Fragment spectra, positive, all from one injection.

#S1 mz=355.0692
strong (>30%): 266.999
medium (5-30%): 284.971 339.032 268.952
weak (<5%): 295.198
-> Reads as siloxane background ion. Confidence 0.95. Retention time: 15.2 min.

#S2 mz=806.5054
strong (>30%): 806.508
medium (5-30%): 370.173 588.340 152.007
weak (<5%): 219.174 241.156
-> [M+Na]+ of C48H69N3O6; a weak lead is CC(C)Cc1cc(Cn2c(=O)n(Cc3cc(CC(C)C)c(O)c(C(C)(C)C)c3)c(=O)n(Cc3cc(CC(C)C)c(O)c(C(C)(C)C)c3)c2=O)cc(C(C)(C)C)c1O or something close to it. Class: Benzene and substituted derivatives. Confidence 0.51. Retention time: 14.6 min.
Structure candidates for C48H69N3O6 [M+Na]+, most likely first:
Irganox 3114, CC(C)(C)c1cc(Cn2c(=O)n(Cc3cc(C(C)(C)C)c(O)c(C(C)(C)C)c3)c(=O)n(Cc3cc(C(C)(C)C)c(O)c(C(C)(C)C)c3)c2=O)cc(C(C)(C)C)c1O 30%
CC(C)Cc1cc(Cn2c(=O)n(Cc3cc(CC(C)C)c(O)c(C(C)(C)C)c3)c(=O)n(Cc3cc(CC(C)C)c(O)c(C(C)(C)C)c3)c2=O)cc(C(C)(C)C)c1O 3%
none of these 67%
Assigned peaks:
m/z 152.007 C3H3N3NaO3+
m/z 219.174 C15H23O+
m/z 241.156 C15H22NaO+
m/z 370.173 C18H25N3NaO4+
m/z 806.508 precursor

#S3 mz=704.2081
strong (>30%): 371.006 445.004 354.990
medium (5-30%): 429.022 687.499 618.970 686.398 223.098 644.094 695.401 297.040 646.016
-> Reads as siloxane background ion. A better scan would help confirm this. Confidence 0.93. Retention time: 15.5 min.

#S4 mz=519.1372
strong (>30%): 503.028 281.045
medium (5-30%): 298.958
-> Reads as siloxane background ion. A better scan would help confirm this. Confidence 0.93. Retention time: 14.5 min.

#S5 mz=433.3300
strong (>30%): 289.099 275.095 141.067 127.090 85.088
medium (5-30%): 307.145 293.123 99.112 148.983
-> Tentative composition C27H45O4+. A better scan would help confirm this. Some main peaks are unassigned, so the spectrum may be mixed. Retention time: 14.7 min.

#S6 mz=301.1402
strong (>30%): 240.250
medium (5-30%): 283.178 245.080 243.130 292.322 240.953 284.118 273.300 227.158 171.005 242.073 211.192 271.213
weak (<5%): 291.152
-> Tentative composition C16H22NaO4+. Retention time: 14.7 min.

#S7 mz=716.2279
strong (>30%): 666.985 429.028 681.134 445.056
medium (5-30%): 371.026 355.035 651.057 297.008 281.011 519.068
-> Reads as siloxane background ion. A better scan would help confirm this. Confidence 0.93. Retention time: 15.1 min.

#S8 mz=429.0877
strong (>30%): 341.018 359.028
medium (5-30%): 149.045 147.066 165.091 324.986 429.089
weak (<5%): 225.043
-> Reads as siloxane background ion. Confidence 0.95. Retention time: 15.8 min.

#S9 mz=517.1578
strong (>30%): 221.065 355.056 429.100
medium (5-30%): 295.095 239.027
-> Reads as siloxane background ion. A better scan would help confirm this. Confidence 0.93. Retention time: 15.7 min.

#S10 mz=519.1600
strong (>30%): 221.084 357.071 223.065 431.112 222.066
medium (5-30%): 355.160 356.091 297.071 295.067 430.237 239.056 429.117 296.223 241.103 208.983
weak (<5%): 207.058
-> Reads as siloxane background ion. A better scan would help confirm this. Confidence 0.93. Retention time: 15.6 min.

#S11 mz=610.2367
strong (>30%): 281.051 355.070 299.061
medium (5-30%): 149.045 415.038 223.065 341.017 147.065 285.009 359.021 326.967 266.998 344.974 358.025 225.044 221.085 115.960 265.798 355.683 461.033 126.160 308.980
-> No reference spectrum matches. No formula scored well. Low-mass fragments fit 149.045 C5H9O5+, 147.065 C6H11O4+. Retention time: 14.5 min.

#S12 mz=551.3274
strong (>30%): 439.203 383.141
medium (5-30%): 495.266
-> [M+H]+ of C34H47O4P; best candidate, uncertain: bis(2,4-ditert-butylphenyl) phenyl phosphate, CC(C)(C)c1ccc(OP(=O)(Oc2ccccc2)Oc2ccc(C(C)(C)C)cc2C(C)(C)C)c(C(C)(C)C)c1. Class: Organic phosphoric acids and derivatives. Confidence 0.55. Retention time: 15.1 min.
Structure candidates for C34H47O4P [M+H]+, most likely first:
bis(2,4-ditert-butylphenyl) phenyl phosphate, CC(C)(C)c1ccc(OP(=O)(Oc2ccccc2)Oc2ccc(C(C)(C)C)cc2C(C)(C)C)c(C(C)(C)C)c1 55%
none of these 45%
Assigned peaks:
m/z 383.141 C22H24O4P+ loss of C12H24
m/z 439.203 C26H32O4P+ loss of C8H16
m/z 495.266 C30H40O4P+ loss of C4H8

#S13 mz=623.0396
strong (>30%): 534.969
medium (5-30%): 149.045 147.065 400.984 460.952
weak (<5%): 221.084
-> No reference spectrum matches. No formula scored well. Low-mass fragments fit 149.045 C5H9O5+, 147.065 C6H11O4+. Retention time: 14.9 min.

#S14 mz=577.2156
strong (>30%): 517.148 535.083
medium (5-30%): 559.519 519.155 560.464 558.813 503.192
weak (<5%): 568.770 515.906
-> Reads as siloxane background ion. A better scan would help confirm this. Confidence 0.92. Retention time: 15.6 min.

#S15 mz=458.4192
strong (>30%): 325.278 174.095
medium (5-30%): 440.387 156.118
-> Composition C27H56NO4+; not identified further. A better scan would help confirm this. Some main peaks are unassigned, so the spectrum may be mixed. Retention time: 14.6 min.

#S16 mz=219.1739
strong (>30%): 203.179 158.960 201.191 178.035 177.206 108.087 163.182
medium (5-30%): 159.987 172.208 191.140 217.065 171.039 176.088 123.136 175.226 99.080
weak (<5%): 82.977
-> Tentative composition C15H23O+. Some main peaks are unassigned, so the spectrum may be mixed. Retention time: 14.8 min.

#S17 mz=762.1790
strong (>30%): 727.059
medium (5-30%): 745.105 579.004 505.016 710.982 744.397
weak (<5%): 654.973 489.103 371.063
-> Reads as siloxane background ion. A better scan would help confirm this. Confidence 0.93. Retention time: 15.0 min.

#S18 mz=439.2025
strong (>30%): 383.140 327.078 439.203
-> Likely formula C26H31O4P ([M+H]+, ion C26H32O4P+). Confidence 0.78. Retention time: 15.2 min.
Structure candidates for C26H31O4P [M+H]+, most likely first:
bis(4-tert-butylphenyl) phenyl phosphate, CC(C)(C)c1ccc(OP(=O)(Oc2ccccc2)Oc2ccc(C(C)(C)C)cc2)cc1 30%
bis(2-tert-butylphenyl) phenyl phosphate, CC(C)(C)c1ccccc1OP(=O)(Oc1ccccc1)Oc1ccccc1C(C)(C)C 12%
(2,4-ditert-butylphenyl) diphenyl phosphate, CC(C)(C)c1ccc(OP(=O)(Oc2ccccc2)Oc2ccccc2)c(C(C)(C)C)c1 3%
none of these 55%
Assigned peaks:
m/z 327.078 C18H16O4P+ loss of C8H16
m/z 383.140 C22H24O4P+ loss of C4H8
m/z 439.203 precursor

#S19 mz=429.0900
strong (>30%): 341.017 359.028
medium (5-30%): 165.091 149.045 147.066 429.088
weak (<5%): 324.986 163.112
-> Reads as siloxane background ion. Confidence 0.95. Retention time: 15.2 min.

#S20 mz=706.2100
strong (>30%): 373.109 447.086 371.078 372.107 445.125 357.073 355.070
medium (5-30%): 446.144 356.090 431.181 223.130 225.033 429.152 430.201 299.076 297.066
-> Reads as siloxane background ion. A better scan would help confirm this. Confidence 0.93. Retention time: 15.4 min.

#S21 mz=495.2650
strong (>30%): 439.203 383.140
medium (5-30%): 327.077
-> [M+H]+ of C30H39O4P; best candidate, uncertain: tris(4-tert-butylphenyl) phosphate, CC(C)(C)c1ccc(OP(=O)(Oc2ccc(C(C)(C)C)cc2)Oc2ccc(C(C)(C)C)cc2)cc1. Class: Organic phosphoric acids and derivatives. Confidence 0.53. Retention time: 15.2 min.
Structure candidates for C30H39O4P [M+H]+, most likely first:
tris(4-tert-butylphenyl) phosphate, CC(C)(C)c1ccc(OP(=O)(Oc2ccc(C(C)(C)C)cc2)Oc2ccc(C(C)(C)C)cc2)cc1 53%
Tris(tert-butylphenyl) phosphate, CC(C)(C)c1ccccc1OP(=O)(Oc1ccccc1C(C)(C)C)Oc1ccccc1C(C)(C)C 9%
tris[4-(2-methylpropyl)phenyl] phosphate, CC(C)Cc1ccc(OP(=O)(Oc2ccc(CC(C)C)cc2)Oc2ccc(CC(C)C)cc2)cc1 6%
none of these 32%
Assigned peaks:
m/z 327.077 C18H16O4P+ loss of C12H24
m/z 383.140 C22H24O4P+ loss of C8H16
m/z 439.203 C26H32O4P+ loss of C4H8

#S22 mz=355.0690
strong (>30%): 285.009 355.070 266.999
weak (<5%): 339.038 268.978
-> Reads as siloxane background ion. Confidence 0.95. Retention time: 15.8 min.

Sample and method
Sample origin: Homo sapiens
Instrument: LTQ Velos ETD
Method: lipidomics LC-MS/MS positive mode
Material: cerebrospinal fluid
Clinical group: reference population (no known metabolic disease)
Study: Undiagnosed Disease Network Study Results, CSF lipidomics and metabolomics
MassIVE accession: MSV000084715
